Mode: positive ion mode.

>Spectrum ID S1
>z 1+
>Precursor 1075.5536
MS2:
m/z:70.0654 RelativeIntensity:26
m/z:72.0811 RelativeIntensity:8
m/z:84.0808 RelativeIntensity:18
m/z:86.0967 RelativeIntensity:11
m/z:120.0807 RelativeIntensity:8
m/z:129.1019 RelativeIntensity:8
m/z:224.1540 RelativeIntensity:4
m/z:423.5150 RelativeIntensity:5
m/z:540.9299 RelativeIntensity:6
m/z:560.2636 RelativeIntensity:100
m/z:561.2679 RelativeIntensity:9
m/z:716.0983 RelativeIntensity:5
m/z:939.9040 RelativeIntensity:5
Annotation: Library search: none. Formula: undetermined. Low-mass fragments fit 120.0807 C8H10N+, 86.0967 C5H12N+, 84.0808 C5H10N+, 72.0811 C4H10N+, 70.0654 C4H8N+. RT = 256 s

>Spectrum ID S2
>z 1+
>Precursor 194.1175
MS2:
m/z:58.0656 RelativeIntensity:19 ion:C3H8N+
m/z:107.0490 RelativeIntensity:3 ion:C7H7O+ loss of C4H9NO
m/z:135.0441 RelativeIntensity:69 ion:C8H7O2+ loss of C3H9N
m/z:194.1178 RelativeIntensity:100 ion:C11H16NO2+ precursor
Annotation: [M]+ of C11H16NO2; best candidate, uncertain: (4-carboxyphenyl)methyl-trimethylazanium, C[N+](C)(C)Cc1ccc(C(=O)O)cc1. RT = 301 s.
Candidates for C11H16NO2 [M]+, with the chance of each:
(4-carboxyphenyl)methyl-trimethylazanium, C[N+](C)(C)Cc1ccc(C(=O)O)cc1, p=0.58
(3-carboxyphenyl)methyl-trimethylazanium, C[N+](C)(C)Cc1cccc(C(=O)O)c1, p=0.06
none of these, p=0.36

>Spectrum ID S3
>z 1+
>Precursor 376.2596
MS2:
m/z:57.0704 RelativeIntensity:12 ion:C4H9+ (*C(C)(C)C)
m/z:209.1291 RelativeIntensity:9 ion:C11H17N2O2+
m/z:218.1296 RelativeIntensity:2 ion:C12H16N3O+
m/z:219.1139 RelativeIntensity:1 ion:C12H15N2O2+
m/z:275.1754 RelativeIntensity:4 ion:C16H23N2O2+ (*c1cc(NC(=O)C(C)(C)C)cc(NC(=O)C(C)(C)C)c1)
m/z:292.2014 RelativeIntensity:6 ion:C16H26N3O2+ (*Nc1cc(NC(=O)C(C)(C)C)cc(NC(=O)C(C)(C)C)c1)
m/z:293.1859 RelativeIntensity:11 ion:C16H25N2O3+ loss of C5H9N
m/z:302.1863 RelativeIntensity:20 ion:C17H24N3O2+ loss of C4H10O
m/z:303.1917 RelativeIntensity:1
m/z:357.2724 RelativeIntensity:1
m/z:376.2600 RelativeIntensity:100 ion:C21H34N3O3+ precursor
Annotation: [M+H]+ of C21H33N3O3, probably CC(C)(C)C(=O)Nc1cc(NC(=O)C(C)(C)C)cc(NC(=O)C(C)(C)C)c1. RT = 313 s.
Candidates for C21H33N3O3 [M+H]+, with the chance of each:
CC(C)(C)C(=O)Nc1cc(NC(=O)C(C)(C)C)cc(NC(=O)C(C)(C)C)c1, p=0.75
none of these, p=0.25

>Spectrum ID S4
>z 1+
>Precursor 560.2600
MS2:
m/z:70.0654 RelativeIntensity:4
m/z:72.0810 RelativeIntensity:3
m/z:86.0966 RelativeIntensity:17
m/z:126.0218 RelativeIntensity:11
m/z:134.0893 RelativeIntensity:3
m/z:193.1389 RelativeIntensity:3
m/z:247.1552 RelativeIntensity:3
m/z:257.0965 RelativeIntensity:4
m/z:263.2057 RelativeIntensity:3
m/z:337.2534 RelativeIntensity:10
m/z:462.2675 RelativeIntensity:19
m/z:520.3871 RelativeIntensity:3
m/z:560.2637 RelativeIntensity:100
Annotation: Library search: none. Formula: undetermined. Low-mass fragments fit 86.0966 C5H12N+, 72.0810 C4H10N+, 70.0654 C4H8N+. RT = 256 s

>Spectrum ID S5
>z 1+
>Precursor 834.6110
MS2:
m/z:55.0547 RelativeIntensity:7 ion:C4H7+
m/z:70.0655 RelativeIntensity:52 ion:C4H8N+
m/z:72.0810 RelativeIntensity:47 ion:C4H10N+
m/z:84.0445 RelativeIntensity:20 ion:C4H6NO+
m/z:84.0809 RelativeIntensity:41 ion:C5H10N+
m/z:86.0965 RelativeIntensity:100 ion:C5H12N+
m/z:102.0551 RelativeIntensity:8 ion:C4H8NO2+
m/z:110.0712 RelativeIntensity:33
m/z:120.0810 RelativeIntensity:42 ion:C8H10N+
m/z:129.1021 RelativeIntensity:34
m/z:136.0759 RelativeIntensity:22 ion:C8H10NO+
m/z:159.0918 RelativeIntensity:8
m/z:355.2648 RelativeIntensity:68 ion:C24H35O2+
m/z:373.2744 RelativeIntensity:44 ion:C24H37O3+
Annotation: Tentative composition C48H84NO10+. Another ion of the same compound would help confirm this. RT = 293 s

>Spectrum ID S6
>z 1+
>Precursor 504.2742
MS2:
m/z:86.0967 RelativeIntensity:17 ion:C5H12N+
m/z:148.0040 RelativeIntensity:100
m/z:150.0590 RelativeIntensity:9 ion:C5H12NO2S+
m/z:486.2663 RelativeIntensity:20 ion:C26H41NNaO4S+ loss of H2O
Annotation: Tentative composition C26H43NNaO5S+. RT = 276 s.
Candidates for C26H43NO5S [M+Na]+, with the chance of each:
CC(CCC(=O)NCCS(=O)(=O)O)C1CCC2C3CC=C4CC(O)CCC4(C)C3CCC12C, p=0.17
none of these, p=0.83

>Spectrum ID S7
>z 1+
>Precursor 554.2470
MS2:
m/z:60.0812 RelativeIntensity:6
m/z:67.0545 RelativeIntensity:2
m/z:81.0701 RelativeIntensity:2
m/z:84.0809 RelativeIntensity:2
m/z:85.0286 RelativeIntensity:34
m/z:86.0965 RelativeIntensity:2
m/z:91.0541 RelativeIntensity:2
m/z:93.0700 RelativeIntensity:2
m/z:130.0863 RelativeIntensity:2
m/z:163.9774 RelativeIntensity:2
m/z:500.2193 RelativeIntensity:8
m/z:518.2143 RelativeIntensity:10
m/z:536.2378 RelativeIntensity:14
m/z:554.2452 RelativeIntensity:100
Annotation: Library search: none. Formula: undetermined. Neutral losses: H2O to 536.2378. Low-mass fragments fit 130.0863 C6H12NO2+, 93.0700 C7H9+, 91.0541 C7H7+, 86.0965 C5H12N+, 85.0286 C4H5O2+, 84.0809 C5H10N+, 81.0701 C6H9+, 67.0545 C5H7+, 60.0812 C3H10N+. RT = 279 s

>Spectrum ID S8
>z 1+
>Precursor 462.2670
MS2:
m/z:107.0855 RelativeIntensity:12 ion:C8H11+
m/z:126.0220 RelativeIntensity:100 ion:C2H8NO3S+
m/z:145.1012 RelativeIntensity:13 ion:C11H13+
m/z:159.1169 RelativeIntensity:19 ion:C12H15+
m/z:185.1326 RelativeIntensity:11 ion:C14H17+
m/z:199.1482 RelativeIntensity:19 ion:C15H19+
m/z:208.0639 RelativeIntensity:24 ion:C7H14NO4S+
m/z:209.1326 RelativeIntensity:38 ion:C16H17+
m/z:213.1639 RelativeIntensity:19 ion:C16H21+
m/z:227.1435 RelativeIntensity:33 ion:C16H19O+
m/z:227.1788 RelativeIntensity:16 ion:C17H23+
m/z:319.2420 RelativeIntensity:37 ion:C24H31+
m/z:337.2525 RelativeIntensity:64 ion:C24H33O+
m/z:462.2674 RelativeIntensity:50 ion:C26H40NO4S+ precursor
Annotation: Tentative composition C26H40NO4S+. RT = 274 s

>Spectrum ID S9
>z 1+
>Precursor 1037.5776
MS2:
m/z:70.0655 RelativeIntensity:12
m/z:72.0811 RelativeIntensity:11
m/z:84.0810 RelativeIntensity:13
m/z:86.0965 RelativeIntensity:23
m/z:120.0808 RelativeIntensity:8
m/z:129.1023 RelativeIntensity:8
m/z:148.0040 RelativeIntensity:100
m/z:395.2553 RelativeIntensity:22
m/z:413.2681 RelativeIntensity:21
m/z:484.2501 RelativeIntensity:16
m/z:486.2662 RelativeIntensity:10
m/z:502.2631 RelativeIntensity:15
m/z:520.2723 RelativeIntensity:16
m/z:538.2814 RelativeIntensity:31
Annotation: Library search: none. Formula: undetermined. Low-mass fragments fit 120.0808 C8H10N+, 86.0965 C5H12N+, 84.0810 C5H10N+, 72.0811 C4H10N+, 70.0655 C4H8N+. RT = 275 s

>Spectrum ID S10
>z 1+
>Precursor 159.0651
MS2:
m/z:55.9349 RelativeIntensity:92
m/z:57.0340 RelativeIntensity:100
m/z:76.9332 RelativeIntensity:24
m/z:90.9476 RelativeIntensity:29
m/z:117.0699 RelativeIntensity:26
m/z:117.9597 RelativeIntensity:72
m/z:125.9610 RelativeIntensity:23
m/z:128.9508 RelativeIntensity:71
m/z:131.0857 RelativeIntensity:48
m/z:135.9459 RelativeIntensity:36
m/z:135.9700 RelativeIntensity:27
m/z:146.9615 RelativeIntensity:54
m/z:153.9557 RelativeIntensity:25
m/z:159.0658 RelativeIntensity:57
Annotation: C7H11O4+; most likely C7H10O4 as [M+H]+. No structure assigned. RT = 299 s

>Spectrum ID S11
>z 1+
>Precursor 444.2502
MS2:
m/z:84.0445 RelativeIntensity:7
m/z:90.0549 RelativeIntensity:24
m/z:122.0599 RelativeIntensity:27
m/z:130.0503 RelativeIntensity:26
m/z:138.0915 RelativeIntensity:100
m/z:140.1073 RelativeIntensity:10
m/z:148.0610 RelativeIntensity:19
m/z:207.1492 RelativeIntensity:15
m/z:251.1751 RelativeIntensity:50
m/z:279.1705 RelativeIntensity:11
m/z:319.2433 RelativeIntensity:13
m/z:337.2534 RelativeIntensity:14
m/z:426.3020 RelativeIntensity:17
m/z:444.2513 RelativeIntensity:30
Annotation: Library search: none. Formula: undetermined. Low-mass fragments fit 140.1073 C8H14NO+, 138.0915 C8H12NO+, 130.0503 C5H8NO3+, 122.0599 C7H8NO+, 90.0549 C3H8NO2+, 84.0445 C4H6NO+. RT = 278 s

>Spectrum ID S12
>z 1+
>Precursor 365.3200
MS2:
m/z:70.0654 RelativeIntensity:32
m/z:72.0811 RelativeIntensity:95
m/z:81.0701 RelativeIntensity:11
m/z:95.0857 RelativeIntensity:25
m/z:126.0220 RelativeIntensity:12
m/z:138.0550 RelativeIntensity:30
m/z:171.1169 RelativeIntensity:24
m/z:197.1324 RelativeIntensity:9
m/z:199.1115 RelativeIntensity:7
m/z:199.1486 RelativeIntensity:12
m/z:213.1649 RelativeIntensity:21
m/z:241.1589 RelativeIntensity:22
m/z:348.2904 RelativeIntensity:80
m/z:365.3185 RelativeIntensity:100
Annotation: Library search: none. Formula: undetermined. Low-mass fragments fit 171.1169 C13H15+, 138.0550 C7H8NO2+, 95.0857 C7H11+, 81.0701 C6H9+, 72.0811 C4H10N+, 70.0654 C4H8N+. RT = 275 s

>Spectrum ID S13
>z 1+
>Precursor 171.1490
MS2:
m/z:55.0547 RelativeIntensity:8 ion:C4H7+
m/z:72.0447 RelativeIntensity:68 ion:C3H6NO+ loss of C6H13N
m/z:83.0857 RelativeIntensity:16 ion:C6H11+ loss of C3H8N2O
m/z:89.0710 RelativeIntensity:100 ion:C3H9N2O+ loss of C6H10
m/z:89.9400 RelativeIntensity:9
m/z:107.9505 RelativeIntensity:9
m/z:125.9611 RelativeIntensity:14
m/z:130.9666 RelativeIntensity:21
m/z:148.9771 RelativeIntensity:53
m/z:156.0938 RelativeIntensity:10
m/z:171.1494 RelativeIntensity:89 ion:C9H19N2O+ precursor
Annotation: [M+H]+ of C9H18N2O; a weak lead is 3-Cyclohexyl-1,1-dimethylurea, CN(C)C(=O)NC1CCCCC1 or something close to it. RT = 301 s.
Candidates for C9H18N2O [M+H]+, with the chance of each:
3-Cyclohexyl-1,1-dimethylurea, CN(C)C(=O)NC1CCCCC1, p=0.35
none of these, p=0.65

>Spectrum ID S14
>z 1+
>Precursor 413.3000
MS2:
m/z:76.0396 RelativeIntensity:62 ion:C2H6NO2+
m/z:81.0701 RelativeIntensity:59 ion:C6H9+
m/z:85.0286 RelativeIntensity:100 ion:C4H5O2+
m/z:95.0856 RelativeIntensity:80 ion:C7H11+
m/z:107.0859 RelativeIntensity:58 ion:C8H11+
m/z:119.0855 RelativeIntensity:67 ion:C9H11+
m/z:159.1170 RelativeIntensity:69 ion:C12H15+
m/z:173.1322 RelativeIntensity:36 ion:C13H17+
m/z:213.1643 RelativeIntensity:65 ion:C16H21+
m/z:227.1799 RelativeIntensity:57 ion:C17H23+
m/z:255.2105 RelativeIntensity:78 ion:C19H27+
m/z:319.2420 RelativeIntensity:65
m/z:337.2513 RelativeIntensity:64
m/z:395.2963 RelativeIntensity:55
Annotation: Tentative composition C22H41N2O5+. Another ion of the same compound would help confirm this. RT = 283 s

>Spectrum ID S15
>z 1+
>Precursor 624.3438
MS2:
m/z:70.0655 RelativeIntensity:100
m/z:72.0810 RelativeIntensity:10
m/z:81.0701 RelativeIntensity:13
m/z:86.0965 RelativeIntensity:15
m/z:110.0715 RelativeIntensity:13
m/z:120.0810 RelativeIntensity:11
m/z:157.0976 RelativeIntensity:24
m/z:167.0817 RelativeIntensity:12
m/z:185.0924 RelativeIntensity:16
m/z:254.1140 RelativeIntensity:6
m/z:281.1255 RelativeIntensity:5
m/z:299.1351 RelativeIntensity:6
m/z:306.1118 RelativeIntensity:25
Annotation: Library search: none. Formula: undetermined. Low-mass fragments fit 167.0817 C8H11N2O2+, 157.0976 C7H13N2O2+, 120.0810 C8H10N+, 110.0715 C5H8N3+, 86.0965 C5H12N+, 81.0701 C6H9+, 72.0810 C4H10N+, 70.0655 C4H8N+. RT = 303 s

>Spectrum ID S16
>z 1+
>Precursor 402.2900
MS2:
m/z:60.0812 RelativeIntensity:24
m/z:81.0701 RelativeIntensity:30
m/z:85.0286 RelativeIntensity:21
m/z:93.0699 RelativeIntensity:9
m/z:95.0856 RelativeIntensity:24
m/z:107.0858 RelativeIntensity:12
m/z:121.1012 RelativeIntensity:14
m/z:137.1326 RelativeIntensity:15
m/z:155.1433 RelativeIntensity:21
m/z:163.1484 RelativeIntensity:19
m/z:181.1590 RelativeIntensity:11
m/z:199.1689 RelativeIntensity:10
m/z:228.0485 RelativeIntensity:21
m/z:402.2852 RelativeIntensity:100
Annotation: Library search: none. Formula: undetermined. Low-mass fragments fit 163.1484 C12H19+, 155.1433 C10H19O+, 137.1326 C10H17+, 121.1012 C9H13+, 107.0858 C8H11+, 95.0856 C7H11+, 93.0699 C7H9+, 85.0286 C4H5O2+, 81.0701 C6H9+, 60.0812 C3H10N+. RT = 255 s

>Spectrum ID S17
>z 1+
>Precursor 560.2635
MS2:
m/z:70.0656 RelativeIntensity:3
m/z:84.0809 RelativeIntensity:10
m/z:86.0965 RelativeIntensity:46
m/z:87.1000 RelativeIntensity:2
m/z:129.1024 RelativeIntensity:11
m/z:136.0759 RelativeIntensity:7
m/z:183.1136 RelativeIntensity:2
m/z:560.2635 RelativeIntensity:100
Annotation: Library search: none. Formula: undetermined. Low-mass fragments fit 136.0759 C8H10NO+, 86.0965 C5H12N+, 84.0809 C5H10N+, 70.0656 C4H8N+. RT = 287 s

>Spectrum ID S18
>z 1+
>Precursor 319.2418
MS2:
m/z:81.0700 RelativeIntensity:2 ion:C6H9+
m/z:93.0705 RelativeIntensity:2 ion:C7H9+
m/z:95.0856 RelativeIntensity:2 ion:C7H11+
m/z:209.1328 RelativeIntensity:42 ion:C16H17+
m/z:210.1362 RelativeIntensity:2
m/z:211.1489 RelativeIntensity:2 ion:C16H19+
m/z:223.1482 RelativeIntensity:2 ion:C17H19+ loss of C7H12
m/z:237.1638 RelativeIntensity:5 ion:C18H21+ loss of C6H10
m/z:263.1792 RelativeIntensity:2 ion:C20H23+ loss of C4H8
m/z:277.1955 RelativeIntensity:4 ion:C21H25+ loss of C3H6
m/z:301.2163 RelativeIntensity:2
m/z:319.2424 RelativeIntensity:100 ion:C24H31+ precursor
Annotation: Tentative composition C24H31+. RT = 280 s

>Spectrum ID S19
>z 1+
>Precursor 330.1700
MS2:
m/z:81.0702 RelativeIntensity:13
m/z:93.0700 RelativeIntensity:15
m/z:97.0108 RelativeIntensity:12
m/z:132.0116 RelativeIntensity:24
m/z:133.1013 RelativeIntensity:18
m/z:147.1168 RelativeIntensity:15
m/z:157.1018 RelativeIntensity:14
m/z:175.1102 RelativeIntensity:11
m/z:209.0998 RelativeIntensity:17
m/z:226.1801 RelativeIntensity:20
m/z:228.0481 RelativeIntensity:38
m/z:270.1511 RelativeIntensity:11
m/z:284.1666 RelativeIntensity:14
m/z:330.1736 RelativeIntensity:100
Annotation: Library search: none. Formula: undetermined. Low-mass fragments fit 157.1018 C12H13+, 147.1168 C11H15+, 133.1013 C10H13+, 93.0700 C7H9+, 81.0702 C6H9+. RT = 258 s

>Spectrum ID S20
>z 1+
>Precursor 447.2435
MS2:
m/z:71.8836 RelativeIntensity:4
m/z:75.9756 RelativeIntensity:2
m/z:111.1503 RelativeIntensity:3
m/z:118.1485 RelativeIntensity:3
m/z:129.8705 RelativeIntensity:3
m/z:197.9796 RelativeIntensity:3
m/z:277.2177 RelativeIntensity:4
m/z:369.0666 RelativeIntensity:3
m/z:393.2108 RelativeIntensity:18 ion:C25H28FNO2+•
m/z:411.2234 RelativeIntensity:37 ion:C28H28FN2+ loss of 2 H2O
m/z:412.2258 RelativeIntensity:4
m/z:429.2347 RelativeIntensity:23 ion:C28H30FN2O+ loss of H2O
m/z:430.2383 RelativeIntensity:5
m/z:447.2433 RelativeIntensity:100 ion:C28H32FN2O2+ precursor
Annotation: Tentative composition C28H32FN2O2+. This scan alone may not settle the call. RT = 292 s

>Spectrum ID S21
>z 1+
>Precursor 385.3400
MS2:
m/z:72.0812 RelativeIntensity:70 ion:C4H10N+
m/z:81.0701 RelativeIntensity:13 ion:C6H9+
m/z:85.0285 RelativeIntensity:21 ion:C4H5O2+
m/z:86.0966 RelativeIntensity:6 ion:C5H12N+
m/z:95.0858 RelativeIntensity:11 ion:C7H11+
m/z:109.1015 RelativeIntensity:7 ion:C8H13+
m/z:121.1016 RelativeIntensity:6 ion:C9H13+
m/z:145.1008 RelativeIntensity:8 ion:C11H13+
m/z:163.1496 RelativeIntensity:9
m/z:189.1619 RelativeIntensity:6
m/z:350.3046 RelativeIntensity:87 ion:C22H40NO2+ loss of H2O + NH3
m/z:367.3339 RelativeIntensity:100
m/z:368.3378 RelativeIntensity:12
m/z:385.3446 RelativeIntensity:49 ion:C22H45N2O3+ precursor
Annotation: C22H45N2O3+; most likely C22H44N2O3 as [M+H]+. No structure assigned. RT = 290 s

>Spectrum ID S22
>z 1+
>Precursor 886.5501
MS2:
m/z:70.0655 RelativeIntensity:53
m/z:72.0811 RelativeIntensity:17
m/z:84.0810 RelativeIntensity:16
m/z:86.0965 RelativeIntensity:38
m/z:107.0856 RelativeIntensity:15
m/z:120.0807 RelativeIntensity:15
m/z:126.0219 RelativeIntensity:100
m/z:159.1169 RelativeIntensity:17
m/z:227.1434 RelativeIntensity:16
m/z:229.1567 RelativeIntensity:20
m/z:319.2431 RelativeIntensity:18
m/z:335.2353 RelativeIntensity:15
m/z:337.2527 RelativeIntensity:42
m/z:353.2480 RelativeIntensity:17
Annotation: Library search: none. Formula: undetermined. Low-mass fragments fit 159.1169 C12H15+, 120.0807 C8H10N+, 107.0856 C8H11+, 86.0965 C5H12N+, 84.0810 C5H10N+, 72.0811 C4H10N+, 70.0655 C4H8N+. RT = 261 s

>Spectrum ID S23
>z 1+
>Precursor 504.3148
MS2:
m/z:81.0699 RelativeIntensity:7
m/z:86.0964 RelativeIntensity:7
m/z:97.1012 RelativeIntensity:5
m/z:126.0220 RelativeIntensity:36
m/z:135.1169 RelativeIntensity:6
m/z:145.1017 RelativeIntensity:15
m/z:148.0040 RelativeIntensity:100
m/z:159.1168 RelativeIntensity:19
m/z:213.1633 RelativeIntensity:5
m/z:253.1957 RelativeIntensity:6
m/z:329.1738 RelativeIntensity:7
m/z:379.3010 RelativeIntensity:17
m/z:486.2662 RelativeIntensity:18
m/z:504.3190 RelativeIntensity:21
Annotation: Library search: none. Formula: undetermined. Low-mass fragments fit 159.1168 C12H15+, 145.1017 C11H13+, 135.1169 C10H15+, 97.1012 C7H13+, 86.0964 C5H12N+, 81.0699 C6H9+. RT = 285 s

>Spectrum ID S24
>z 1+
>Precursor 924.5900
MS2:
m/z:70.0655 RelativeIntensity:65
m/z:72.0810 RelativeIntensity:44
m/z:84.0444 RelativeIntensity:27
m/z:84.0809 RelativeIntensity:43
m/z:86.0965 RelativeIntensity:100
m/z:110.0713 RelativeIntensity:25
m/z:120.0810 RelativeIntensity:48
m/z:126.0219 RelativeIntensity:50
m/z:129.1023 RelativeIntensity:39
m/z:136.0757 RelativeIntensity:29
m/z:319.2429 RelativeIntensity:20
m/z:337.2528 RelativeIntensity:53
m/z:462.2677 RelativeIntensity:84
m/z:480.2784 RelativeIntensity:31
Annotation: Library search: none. Formula: undetermined. Low-mass fragments fit 136.0757 C8H10NO+, 120.0810 C8H10N+, 110.0713 C5H8N3+, 86.0965 C5H12N+, 84.0809 C5H10N+, 84.0444 C4H6NO+, 72.0810 C4H10N+, 70.0655 C4H8N+. RT = 293 s

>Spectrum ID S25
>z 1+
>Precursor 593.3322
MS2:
m/z:72.0812 RelativeIntensity:5 ion:C4H10N+
m/z:84.0809 RelativeIntensity:5 ion:C5H10N+
m/z:85.0287 RelativeIntensity:8 ion:C4H5O2+
m/z:86.0966 RelativeIntensity:8 ion:C5H12N+
m/z:120.0808 RelativeIntensity:7 ion:C8H10N+
m/z:179.9750 RelativeIntensity:5
m/z:297.0741 RelativeIntensity:5
m/z:301.1068 RelativeIntensity:35 ion:C17H17O5+
m/z:343.1652 RelativeIntensity:34 ion:C19H23N2O4+
m/z:344.1728 RelativeIntensity:100 ion:C19H24N2O4+•
m/z:345.1789 RelativeIntensity:7
m/z:416.3406 RelativeIntensity:5
m/z:468.2481 RelativeIntensity:9 ion:C26H34N3O5+
m/z:593.3359 RelativeIntensity:7 ion:C33H45N4O6+ precursor
Annotation: C33H45N4O6+; most likely C33H44N4O6 as [M+H]+. No structure assigned. RT = 267 s.
Candidates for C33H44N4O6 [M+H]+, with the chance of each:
CCC1=C(C)C(Cc2[nH]c(C=C3N=C(CC4NC(=O)C(C)C4CC)C(C)=C3CCC(=O)O)c(CCC(=O)O)c2C)NC1=O (in silico), p=0.16
none of these, p=0.84

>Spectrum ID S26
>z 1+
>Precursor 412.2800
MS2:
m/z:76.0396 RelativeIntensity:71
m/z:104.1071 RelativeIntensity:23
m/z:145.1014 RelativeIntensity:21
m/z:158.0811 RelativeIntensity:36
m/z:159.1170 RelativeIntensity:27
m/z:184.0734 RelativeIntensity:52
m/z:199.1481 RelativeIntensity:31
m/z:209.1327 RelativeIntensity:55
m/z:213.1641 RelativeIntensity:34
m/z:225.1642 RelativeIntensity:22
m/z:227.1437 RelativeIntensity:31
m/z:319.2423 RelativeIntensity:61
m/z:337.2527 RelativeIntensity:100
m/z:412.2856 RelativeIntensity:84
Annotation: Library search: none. Formula: undetermined. Low-mass fragments fit 159.1170 C12H15+, 158.0811 C7H12NO3+, 145.1014 C11H13+, 104.1071 C5H14NO+, 76.0396 C2H6NO2+. RT = 264 s

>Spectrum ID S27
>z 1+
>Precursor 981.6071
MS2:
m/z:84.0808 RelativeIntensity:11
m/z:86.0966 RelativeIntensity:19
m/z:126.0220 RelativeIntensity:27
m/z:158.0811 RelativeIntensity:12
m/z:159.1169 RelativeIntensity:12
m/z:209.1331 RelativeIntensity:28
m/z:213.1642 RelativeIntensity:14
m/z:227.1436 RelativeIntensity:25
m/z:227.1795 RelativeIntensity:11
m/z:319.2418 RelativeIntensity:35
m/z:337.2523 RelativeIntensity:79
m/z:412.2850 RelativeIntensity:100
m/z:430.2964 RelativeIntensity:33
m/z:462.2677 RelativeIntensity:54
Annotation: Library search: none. Formula: undetermined. Low-mass fragments fit 159.1169 C12H15+, 158.0811 C7H12NO3+, 86.0966 C5H12N+, 84.0808 C5H10N+. RT = 266 s

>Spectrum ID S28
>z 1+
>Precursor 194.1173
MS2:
m/z:58.0656 RelativeIntensity:21 ion:C3H8N+
m/z:107.0492 RelativeIntensity:4 ion:C7H7O+ loss of C4H9NO
m/z:135.0441 RelativeIntensity:73 ion:C8H7O2+ loss of C3H9N
m/z:179.0855 RelativeIntensity:15
m/z:194.1185 RelativeIntensity:100 ion:C11H16NO2+ precursor
Annotation: [M]+ of C11H16NO2; best candidate, uncertain: (4-carboxyphenyl)methyl-trimethylazanium, C[N+](C)(C)Cc1ccc(C(=O)O)cc1. RT = 270 s.
Candidates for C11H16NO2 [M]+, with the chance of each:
(4-carboxyphenyl)methyl-trimethylazanium, C[N+](C)(C)Cc1ccc(C(=O)O)cc1, p=0.56
(3-carboxyphenyl)methyl-trimethylazanium, C[N+](C)(C)Cc1cccc(C(=O)O)c1, p=0.06
none of these, p=0.38

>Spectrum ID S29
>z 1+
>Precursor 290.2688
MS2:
m/z:56.0501 RelativeIntensity:9 ion:C3H6N+
m/z:57.0703 RelativeIntensity:2 ion:C4H9+
m/z:58.0655 RelativeIntensity:7 ion:C3H8N+
m/z:74.0601 RelativeIntensity:8 ion:C3H8NO+
m/z:88.0759 RelativeIntensity:12 ion:C4H10NO+
m/z:118.0861 RelativeIntensity:3 ion:C5H12NO2+
m/z:122.0809 RelativeIntensity:12 ion:C4H12NO3+
m/z:242.2479 RelativeIntensity:46 ion:C15H32NO+ loss of CH4O2
m/z:290.2686 RelativeIntensity:100 ion:C16H36NO3+ precursor
Annotation: C16H36NO3+; most likely C16H35NO3 as [M+H]+. No structure assigned. RT = 299 s.
Candidates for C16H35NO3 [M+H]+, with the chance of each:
N,N-bis(2-hydroxyethyl)dodecan-1-amine oxide, CCCCCCCCCCCC[N+]([O-])(CCO)CCO, p=0.49
none of these, p=0.51

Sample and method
Source: Mus musculus
Acquired on: Q Exactive
Sample metadata: material: jejunum; method: reverse phase C18, positive ESI, Q Exactive; extract: methanol-water (1:1)
Dataset: ABX 3D Mouse Plates 1-16
Repository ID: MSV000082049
